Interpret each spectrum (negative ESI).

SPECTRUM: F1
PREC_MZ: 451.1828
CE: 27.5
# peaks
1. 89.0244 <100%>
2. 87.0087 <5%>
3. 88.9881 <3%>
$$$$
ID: Formula candidates: C19H31O12- (score 0.82, explains 100%). Assuming C19H31O12-: fragment formulas: 89.0244 C3H5O3-, 87.0087 C3H3O3-.

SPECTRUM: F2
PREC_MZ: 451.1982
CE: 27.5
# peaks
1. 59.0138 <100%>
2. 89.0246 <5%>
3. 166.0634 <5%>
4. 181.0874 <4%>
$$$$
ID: Formula candidates: C23H31O9- (score 0.62, explains 88%); C24H27N4O5- (score 0.14, explains 88%). The first would be C23H32O9 as [M-H]-. Assuming C23H31O9-: main product ions: 181.0874 C10H13O3-, 89.0246 C3H5O3-, 59.0138 C2H3O2-.

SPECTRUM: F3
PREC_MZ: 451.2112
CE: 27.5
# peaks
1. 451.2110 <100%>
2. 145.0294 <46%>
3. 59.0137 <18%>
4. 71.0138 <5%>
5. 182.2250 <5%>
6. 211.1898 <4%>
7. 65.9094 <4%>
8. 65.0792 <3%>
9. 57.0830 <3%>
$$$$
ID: Small ions: 71.0138 C3H3O2-, 59.0137 C2H3O2-. Formula candidates: C27H31O6- (score 0.18, explains 58%); C19H35N2O8S- (score 0.09, explains 58%).

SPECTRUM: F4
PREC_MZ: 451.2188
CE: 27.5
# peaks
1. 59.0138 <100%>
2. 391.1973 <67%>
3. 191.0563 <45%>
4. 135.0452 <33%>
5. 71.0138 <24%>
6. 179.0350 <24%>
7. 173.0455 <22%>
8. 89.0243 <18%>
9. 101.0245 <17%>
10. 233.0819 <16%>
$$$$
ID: C20H35O11-; most likely C18H32O9 as [M+CH3COO]-. No structure assigned. Confidence 0.82.
Peak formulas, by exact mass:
- 59.0138 = C2H3O2-
- 71.0138 = C3H3O2-
- 89.0243 = C3H5O3-
- 101.0245 = C4H5O3-
- 135.0452 = C8H7O2-
- 173.0455 = C7H9O5-
- 179.0350 = C9H7O4-
- 191.0563 = C7H11O6-
- 233.0819 = C13H13O4-
- 391.1973 = C18H31O9- loss of C2H4O2

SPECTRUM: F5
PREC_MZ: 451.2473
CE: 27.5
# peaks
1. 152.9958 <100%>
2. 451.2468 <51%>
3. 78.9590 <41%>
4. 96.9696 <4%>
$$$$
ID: Probably LPA 18:1;O, C21H41O8P, as [M-H]-. Confidence 0.87.
Peak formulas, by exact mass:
- 78.9590 = O3P-
- 96.9696 = H2O4P-
- 152.9958 = C3H6O5P-
- 451.2468 = precursor

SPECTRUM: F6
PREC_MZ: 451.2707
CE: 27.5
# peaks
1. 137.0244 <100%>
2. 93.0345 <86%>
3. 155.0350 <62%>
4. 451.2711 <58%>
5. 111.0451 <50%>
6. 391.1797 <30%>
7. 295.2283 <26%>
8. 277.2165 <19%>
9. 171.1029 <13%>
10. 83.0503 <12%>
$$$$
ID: Ion formula probably C25H39O7-. Confidence 0.81.
Peak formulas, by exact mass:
- 83.0503 = C5H7O-
- 93.0345 = C6H5O-
- 111.0451 = C6H7O2-
- 137.0244 = C7H5O3-
- 155.0350 = C7H7O4-
- 171.1029 = C9H15O3-
- 277.2165 = C18H29O2-
- 295.2283 = C18H31O3-
- 451.2711 = precursor

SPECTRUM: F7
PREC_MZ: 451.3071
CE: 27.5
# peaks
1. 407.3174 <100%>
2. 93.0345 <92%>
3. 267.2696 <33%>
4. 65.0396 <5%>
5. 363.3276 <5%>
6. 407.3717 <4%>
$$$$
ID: Ion formula probably C26H43O6-. Confidence 0.90.
Possible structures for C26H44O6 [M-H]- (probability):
- CC(C)(C)OOC(COc1ccccc1)(OC(=O)O)C(C(C)(C)C)(C(C)(C)C)C(C)(C)C, p=0.14
- Strasseriolide D, CC1=CC(C)C(O)CC(O)C(C)=CC(C)CC(C)CCC(C(C)C(=O)O)OC(=O)C(C)C1, p=0.05
- not listed, p=0.81
Peak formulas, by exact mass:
- 65.0396 = C5H5-
- 93.0345 = C6H5O-
- 267.2696 = C18H35O-
- 363.3276 = C24H43O2- loss of C2O4
- 407.3174 = C25H43O4- loss of CO2

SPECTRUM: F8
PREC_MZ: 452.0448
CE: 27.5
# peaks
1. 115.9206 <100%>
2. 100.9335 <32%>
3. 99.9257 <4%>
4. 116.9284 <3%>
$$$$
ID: Likely inorganic or metal-containing ion. Confidence 0.65.

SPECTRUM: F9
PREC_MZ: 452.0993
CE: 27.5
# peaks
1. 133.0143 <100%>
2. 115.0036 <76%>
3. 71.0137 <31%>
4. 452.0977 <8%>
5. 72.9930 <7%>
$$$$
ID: Formula candidates: C23H18NO9- (score 0.87, explains 84%). The first would be C23H19NO9 as [M-H]-. Assuming C23H18NO9-: peaks explained: 133.0143 C4H5O5-, 115.0036 C4H3O4-, 72.9930 C2HO3-, 71.0137 C3H3O2-.

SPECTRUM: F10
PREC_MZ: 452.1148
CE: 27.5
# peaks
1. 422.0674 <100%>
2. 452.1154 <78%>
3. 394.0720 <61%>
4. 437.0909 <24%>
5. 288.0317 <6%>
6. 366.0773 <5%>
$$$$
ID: Ion formula probably C27H18NO6-. Confidence 0.53.
Possible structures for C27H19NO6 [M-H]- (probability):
- COc1cc2c(cc1O)oc(=O)c1c2c(-c2ccccc2)c2c3cc(OC)c(O)cc3ccn21, p=0.26
- COc1cc(-c2c3c4ccccc4oc(=O)c3n3ccc4cc(O)c(OC)cc4c23)ccc1O, p=0.08
- not listed, p=0.66
Peak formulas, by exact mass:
- 366.0773 = C23H12NO4- loss of C4H6O2
- 437.0909 = C26H15NO6-•
- 452.1154 = precursor

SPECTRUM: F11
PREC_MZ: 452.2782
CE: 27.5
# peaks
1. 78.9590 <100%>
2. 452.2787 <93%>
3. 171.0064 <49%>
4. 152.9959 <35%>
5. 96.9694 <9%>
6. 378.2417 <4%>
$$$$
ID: [M-H]- of C21H44NO7P; probably GPNAE 16:0, CCCCCCCCCCCCCCCC(=O)NCCOP(=O)(O)OCC(O)CO or a near isomer. Confidence 0.79.
Possible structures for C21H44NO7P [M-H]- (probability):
- GPNAE 16:0, CCCCCCCCCCCCCCCC(=O)NCCOP(=O)(O)OCC(O)CO, p=0.79
- CCCCCCCCCCCCCCCC(=O)C(CN)OP(=O)(O)OCC(O)CO, p=0.09
- not listed, p=0.12
Peak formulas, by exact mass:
- 78.9590 = O3P-
- 96.9694 = H2O4P-
- 152.9959 = C3H6O5P-
- 171.0064 = C3H8O6P-
- 378.2417 = C18H37NO5P- loss of C3H6O2
- 452.2787 = precursor

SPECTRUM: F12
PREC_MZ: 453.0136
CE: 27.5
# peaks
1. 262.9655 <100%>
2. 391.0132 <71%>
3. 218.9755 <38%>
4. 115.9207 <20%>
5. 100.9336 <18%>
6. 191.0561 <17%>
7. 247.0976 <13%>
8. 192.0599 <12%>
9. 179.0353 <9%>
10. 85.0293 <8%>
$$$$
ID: Likely inorganic or metal-containing ion. Confidence 0.80.

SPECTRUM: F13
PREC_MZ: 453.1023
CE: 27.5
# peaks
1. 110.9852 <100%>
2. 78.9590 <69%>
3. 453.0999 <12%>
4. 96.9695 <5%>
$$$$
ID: Ion formula probably C13H26O15P-. Confidence 0.69.
Peak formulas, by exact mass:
- 78.9590 = O3P-
- 96.9695 = H2O4P-
- 110.9852 = CH4O4P-
- 453.0999 = precursor

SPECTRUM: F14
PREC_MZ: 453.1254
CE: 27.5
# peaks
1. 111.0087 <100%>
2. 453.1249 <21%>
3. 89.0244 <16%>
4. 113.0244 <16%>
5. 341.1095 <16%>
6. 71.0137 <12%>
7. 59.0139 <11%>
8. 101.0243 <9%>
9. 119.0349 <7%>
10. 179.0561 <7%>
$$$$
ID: C17H25O14-; most likely C17H26O14 as [M-H]-. No structure assigned. Confidence 0.79.
Possible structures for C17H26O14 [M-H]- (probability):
- COC(=O)C=CC(=O)OC1OC(CO)C(OC2OC(CO)C(O)C(O)C2O)C(O)C1O, p=0.35
- COC(=O)C=CC(=O)OCC1OC(OC2(CO)OC(CO)C(O)C2O)C(O)C(O)C1O, p=0.04
- not listed, p=0.61
Peak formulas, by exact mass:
- 59.0139 = C2H3O2-
- 71.0137 = C3H3O2-
- 89.0244 = C3H5O3-
- 101.0243 = C4H5O3-
- 111.0087 = C5H3O3-
- 113.0244 = C5H5O3-
- 119.0349 = C4H7O4-
- 179.0561 = C6H11O6-
- 341.1095 = C12H21O11-
- 453.1249 = precursor

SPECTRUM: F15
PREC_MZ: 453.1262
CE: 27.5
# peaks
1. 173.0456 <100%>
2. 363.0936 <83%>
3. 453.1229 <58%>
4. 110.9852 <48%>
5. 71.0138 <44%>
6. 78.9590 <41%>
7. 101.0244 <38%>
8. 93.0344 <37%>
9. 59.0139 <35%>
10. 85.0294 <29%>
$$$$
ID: Ion formula probably C17H25O14-. Confidence 0.51.
Peak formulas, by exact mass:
- 59.0139 = C2H3O2-
- 71.0138 = C3H3O2-
- 85.0294 = C4H5O2-
- 93.0344 = C6H5O-
- 101.0244 = C4H5O3-
- 173.0456 = C7H9O5-
- 363.0936 = C14H19O11- loss of C3H6O3
- 453.1229 = precursor

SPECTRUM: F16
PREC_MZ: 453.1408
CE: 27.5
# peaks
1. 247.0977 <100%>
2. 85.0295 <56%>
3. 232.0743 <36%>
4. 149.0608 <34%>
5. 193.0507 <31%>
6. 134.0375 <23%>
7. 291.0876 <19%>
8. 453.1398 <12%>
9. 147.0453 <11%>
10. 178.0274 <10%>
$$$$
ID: C21H25O11-; most likely C21H26O11 as [M-H]-. No structure assigned. Confidence 0.83.
Peak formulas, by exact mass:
- 85.0295 = C4H5O2-
- 134.0375 = C8H6O2-•
- 147.0453 = C9H7O2-
- 149.0608 = C9H9O2-
- 193.0507 = C10H9O4-
- 232.0743 = C13H12O4-•
- 247.0977 = C14H15O4-
- 291.0876 = C15H15O6-
- 453.1398 = precursor

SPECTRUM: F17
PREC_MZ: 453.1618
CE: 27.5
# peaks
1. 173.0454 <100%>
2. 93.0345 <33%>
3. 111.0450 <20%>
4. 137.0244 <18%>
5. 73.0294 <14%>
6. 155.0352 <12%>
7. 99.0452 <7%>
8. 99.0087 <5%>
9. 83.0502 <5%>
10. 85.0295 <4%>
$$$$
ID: Ion formula probably C18H29O13-. Confidence 0.51.
Peak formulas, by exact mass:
- 73.0294 = C3H5O2-
- 83.0502 = C5H7O-
- 93.0345 = C6H5O-
- 99.0087 = C4H3O3-
- 99.0452 = C5H7O2-
- 111.0450 = C6H7O2-
- 137.0244 = C7H5O3-
- 155.0352 = C7H7O4-
- 173.0454 = C7H9O5-

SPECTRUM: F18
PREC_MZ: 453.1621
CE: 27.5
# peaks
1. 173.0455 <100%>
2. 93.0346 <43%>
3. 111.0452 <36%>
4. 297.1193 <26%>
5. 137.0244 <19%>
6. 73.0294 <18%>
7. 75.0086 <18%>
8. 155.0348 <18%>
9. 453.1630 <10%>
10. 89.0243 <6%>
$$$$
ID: Ion formula probably C18H29O13-. Confidence 0.51.
Peak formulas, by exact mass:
- 73.0294 = C3H5O2-
- 75.0086 = C2H3O3-
- 89.0243 = C3H5O3-
- 93.0346 = C6H5O-
- 111.0452 = C6H7O2-
- 137.0244 = C7H5O3-
- 155.0348 = C7H7O4-
- 173.0455 = C7H9O5-
- 297.1193 = C11H21O9-
- 453.1630 = precursor

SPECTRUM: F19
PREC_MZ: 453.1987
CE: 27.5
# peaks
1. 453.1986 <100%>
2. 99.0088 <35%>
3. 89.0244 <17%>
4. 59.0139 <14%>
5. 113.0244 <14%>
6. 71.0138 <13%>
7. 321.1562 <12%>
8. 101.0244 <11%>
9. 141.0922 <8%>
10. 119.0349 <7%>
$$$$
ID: Mass differences fit C5H8O4 to 321.1562. Formula candidates: C19H33O12- (score 0.69, explains 92%); C20H29N4O8- (score 0.24, explains 94%). Assuming C19H33O12-: fragment formulas: 321.1562 C14H25O8-, 141.0922 C8H13O2-, 119.0349 C4H7O4-, 113.0244 C5H5O3-, 101.0244 C4H5O3-, 99.0088 C4H3O3-, 89.0244 C3H5O3-, 71.0138 C3H3O2-, 59.0139 C2H3O2-.

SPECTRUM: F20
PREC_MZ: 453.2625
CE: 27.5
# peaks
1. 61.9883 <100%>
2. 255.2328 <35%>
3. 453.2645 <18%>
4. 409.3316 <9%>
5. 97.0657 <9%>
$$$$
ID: Small ions: 97.0657 C6H9O-.

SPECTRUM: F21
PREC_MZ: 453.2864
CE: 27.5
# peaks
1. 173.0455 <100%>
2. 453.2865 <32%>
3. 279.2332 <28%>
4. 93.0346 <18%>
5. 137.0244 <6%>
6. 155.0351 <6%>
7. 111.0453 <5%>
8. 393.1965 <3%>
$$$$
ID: Ion formula probably C25H41O7-. Confidence 0.83.
Peak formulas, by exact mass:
- 93.0346 = C6H5O-
- 111.0453 = C6H7O2-
- 137.0244 = C7H5O3-
- 155.0351 = C7H7O4-
- 173.0455 = C7H9O5-
- 279.2332 = C18H31O2-
- 453.2865 = precursor

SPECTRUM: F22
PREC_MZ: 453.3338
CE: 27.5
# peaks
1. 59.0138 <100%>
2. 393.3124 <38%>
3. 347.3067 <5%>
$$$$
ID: Ion formula probably C25H45N2O5-. Confidence 0.77.
Peak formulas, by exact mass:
- 59.0138 = C2H3O2-
- 347.3067 = C22H39N2O-
- 393.3124 = C23H41N2O3- loss of C2H4O2

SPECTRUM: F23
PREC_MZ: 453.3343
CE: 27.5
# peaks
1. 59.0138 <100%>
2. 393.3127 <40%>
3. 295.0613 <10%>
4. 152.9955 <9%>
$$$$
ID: Ion formula probably C25H45N2O5-. Confidence 0.77.
Peak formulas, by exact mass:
- 59.0138 = C2H3O2-
- 393.3127 = C23H41N2O3- loss of C2H4O2

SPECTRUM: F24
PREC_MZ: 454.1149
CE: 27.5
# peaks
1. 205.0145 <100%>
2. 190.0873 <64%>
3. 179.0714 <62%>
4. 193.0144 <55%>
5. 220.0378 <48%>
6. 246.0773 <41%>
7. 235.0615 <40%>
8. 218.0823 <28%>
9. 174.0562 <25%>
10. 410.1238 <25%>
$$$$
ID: Formula candidates: C23H20NO9- (score 0.83, explains 100%). The first would be C23H21NO9 as [M-H]-. Assuming C23H20NO9-: fragments: 410.1238 C22H20NO7-, 246.0773 C13H12NO4-, 235.0615 C12H11O5-, 218.0823 C12H12NO3-, 193.0144 C9H5O5-, 190.0873 C11H12NO2-, 179.0714 C10H11O3-, 174.0562 C10H8NO2-.

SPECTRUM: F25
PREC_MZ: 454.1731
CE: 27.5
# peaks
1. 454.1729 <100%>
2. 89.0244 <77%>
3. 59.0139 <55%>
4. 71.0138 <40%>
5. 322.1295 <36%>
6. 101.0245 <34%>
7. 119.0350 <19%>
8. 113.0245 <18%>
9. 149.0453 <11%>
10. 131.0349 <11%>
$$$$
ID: Tentatively Makomotine B, OCC1(O)COC(OCC2OC(OCCc3c[nH]c4ccccc34)C(O)C(O)C2O)C1O or a related isomer (C21H29NO10, [M-H]-). Confidence 0.52.
Possible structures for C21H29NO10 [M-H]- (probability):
- Makomotine B, OCC1(O)COC(OCC2OC(OCCc3c[nH]c4ccccc34)C(O)C(O)C2O)C1O, p=0.32
- not listed, p=0.68
Peak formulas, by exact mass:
- 59.0139 = C2H3O2-
- 71.0138 = C3H3O2-
- 89.0244 = C3H5O3-
- 101.0245 = C4H5O3-
- 113.0245 = C5H5O3-
- 119.0350 = C4H7O4-
- 131.0349 = C5H7O4-
- 149.0453 = C5H9O5-
- 322.1295 = C16H20NO6-
- 454.1729 = precursor

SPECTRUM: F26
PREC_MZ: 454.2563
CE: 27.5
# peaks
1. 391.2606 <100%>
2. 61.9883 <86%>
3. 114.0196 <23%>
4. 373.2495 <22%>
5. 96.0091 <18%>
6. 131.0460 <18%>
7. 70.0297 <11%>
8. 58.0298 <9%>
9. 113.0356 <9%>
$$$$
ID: Formula candidates: C22H36N3O7- (score 0.65, explains 85%). Assuming C22H36N3O7-: assigned ions: 131.0460 C4H7N2O3-, 114.0196 C4H4NO3-, 113.0356 C4H5N2O2-, 96.0091 C4H2NO2-, 70.0297 C3H4NO-, 58.0298 C2H4NO-.

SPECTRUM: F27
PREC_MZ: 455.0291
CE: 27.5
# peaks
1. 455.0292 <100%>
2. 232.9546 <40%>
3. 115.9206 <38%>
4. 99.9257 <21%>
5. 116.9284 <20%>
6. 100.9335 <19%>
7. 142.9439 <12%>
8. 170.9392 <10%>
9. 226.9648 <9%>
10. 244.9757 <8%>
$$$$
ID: Likely inorganic or metal-containing ion. Confidence 0.65.

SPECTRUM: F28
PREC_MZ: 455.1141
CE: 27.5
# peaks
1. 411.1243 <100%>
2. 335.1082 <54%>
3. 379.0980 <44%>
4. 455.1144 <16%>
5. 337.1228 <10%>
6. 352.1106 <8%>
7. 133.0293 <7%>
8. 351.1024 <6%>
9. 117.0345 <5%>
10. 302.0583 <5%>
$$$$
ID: Mass differences fit CO2 to 411.1243. Formula candidates: C27H19O7- (score 0.83, explains 89%). The first would be C27H20O7 as [M-H]-. Assuming C27H19O7-: main product ions: 411.1243 C26H19O5-, 379.0980 C25H15O4-, 351.1024 C24H15O3-, 337.1228 C24H17O2-, 335.1082 C24H15O2-, 133.0293 C8H5O2-, 117.0345 C8H5O-.

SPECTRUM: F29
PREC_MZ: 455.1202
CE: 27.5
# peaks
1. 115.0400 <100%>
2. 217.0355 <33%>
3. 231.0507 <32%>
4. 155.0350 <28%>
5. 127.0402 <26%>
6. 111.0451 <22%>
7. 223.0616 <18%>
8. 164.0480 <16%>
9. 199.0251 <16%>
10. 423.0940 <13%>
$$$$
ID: Ion formula probably C20H23O12-. Confidence 0.84.
Peak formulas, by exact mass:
- 111.0451 = C6H7O2-
- 115.0400 = C5H7O3-
- 127.0402 = C6H7O3-
- 155.0350 = C7H7O4-
- 164.0480 = C9H8O3-•
- 199.0251 = C8H7O6-
- 217.0355 = C8H9O7-
- 223.0616 = C11H11O5-
- 231.0507 = C9H11O7-
- 423.0940 = C19H19O11- loss of CH4O

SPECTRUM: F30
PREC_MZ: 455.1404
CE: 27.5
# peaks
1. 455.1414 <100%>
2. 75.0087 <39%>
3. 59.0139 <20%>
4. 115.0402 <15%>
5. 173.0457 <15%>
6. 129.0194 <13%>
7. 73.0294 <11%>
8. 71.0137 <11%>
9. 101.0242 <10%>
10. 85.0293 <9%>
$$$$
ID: C17H27O14-; most likely C17H28O14 as [M-H]-. No structure assigned. Confidence 0.85.
Peak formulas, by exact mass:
- 59.0139 = C2H3O2-
- 71.0137 = C3H3O2-
- 73.0294 = C3H5O2-
- 75.0087 = C2H3O3-
- 85.0293 = C4H5O2-
- 101.0242 = C4H5O3-
- 115.0402 = C5H7O3-
- 129.0194 = C5H5O4-
- 173.0457 = C7H9O5-
- 455.1414 = precursor

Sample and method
Species named by the depositors: Coptis chinensis
Acquired on: Q Exactive
Study: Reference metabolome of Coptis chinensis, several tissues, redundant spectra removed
